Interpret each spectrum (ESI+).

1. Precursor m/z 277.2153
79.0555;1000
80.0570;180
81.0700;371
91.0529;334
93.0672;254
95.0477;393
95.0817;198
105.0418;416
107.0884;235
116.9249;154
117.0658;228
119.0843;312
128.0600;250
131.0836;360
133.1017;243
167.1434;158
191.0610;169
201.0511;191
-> Ion C18H29O2+, likely [M+H]+ of C18H28O2; structure open. Some main peaks are unassigned, so the spectrum may be mixed. It comes off at 179 s.

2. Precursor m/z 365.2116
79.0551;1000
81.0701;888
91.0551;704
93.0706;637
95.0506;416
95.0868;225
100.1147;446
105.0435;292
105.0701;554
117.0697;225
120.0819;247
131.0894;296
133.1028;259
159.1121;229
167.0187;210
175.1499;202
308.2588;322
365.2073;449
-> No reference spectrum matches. No formula scored well. Low-mass fragments fit 120.0819 C8H10N+, 117.0697 C9H9+, 105.0701 C8H9+, 95.0868 C7H11+, 93.0706 C7H9+, 91.0551 C7H7+, 81.0701 C6H9+, 79.0551 C6H7+. Possible markers: 120.0819 (phenylalanine immonium), 91.0551 (benzyl or tropylium). It comes off at 215 s.

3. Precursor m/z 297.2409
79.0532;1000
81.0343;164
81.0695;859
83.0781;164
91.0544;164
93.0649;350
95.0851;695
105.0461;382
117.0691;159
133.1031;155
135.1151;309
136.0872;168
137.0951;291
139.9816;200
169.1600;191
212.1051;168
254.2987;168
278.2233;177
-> Tentative composition C18H33O3+. It comes off at 274 s.
Peak assignments: 79.0532: C6H7+; 81.0343: C5H5O+; 81.0695: C6H9+; 91.0544: C7H7+; 95.0851: C7H11+; 117.0691: C9H9+; 137.0951: C9H13O+; 169.1600: C11H21O+

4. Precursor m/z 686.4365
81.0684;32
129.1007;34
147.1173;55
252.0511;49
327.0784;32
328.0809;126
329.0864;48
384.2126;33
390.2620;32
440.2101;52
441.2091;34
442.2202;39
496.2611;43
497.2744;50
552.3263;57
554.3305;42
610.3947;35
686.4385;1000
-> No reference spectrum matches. No formula scored well. Low-mass fragments fit 147.1173 C11H15+. It comes off at 359 s.

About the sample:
Organism: Mus musculus
Instrument: maXis
Study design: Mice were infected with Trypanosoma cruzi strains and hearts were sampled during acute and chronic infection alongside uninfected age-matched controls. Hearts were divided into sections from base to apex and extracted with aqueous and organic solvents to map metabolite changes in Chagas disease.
Material: heart tissue
Health: uninfected control
Project: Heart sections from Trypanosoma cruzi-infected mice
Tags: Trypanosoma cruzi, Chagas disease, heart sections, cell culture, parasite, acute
